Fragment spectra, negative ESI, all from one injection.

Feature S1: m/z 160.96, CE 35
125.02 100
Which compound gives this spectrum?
Best ion formula, uncertain: C6H3Cl2O-. May be an in-source fragment. Eluted at 3253 s.

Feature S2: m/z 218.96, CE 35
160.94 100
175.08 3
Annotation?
Best ion formula, uncertain: C8H5Cl2O3-. This scan alone may not settle the call. Eluted at 3252 s.

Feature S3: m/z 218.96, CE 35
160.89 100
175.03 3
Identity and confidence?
Best ion formula, uncertain: C8H5Cl2O3-. This scan alone may not settle the call. Eluted at 3254 s.

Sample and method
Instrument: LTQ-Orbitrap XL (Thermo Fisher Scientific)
Sample: blank injection
Dataset: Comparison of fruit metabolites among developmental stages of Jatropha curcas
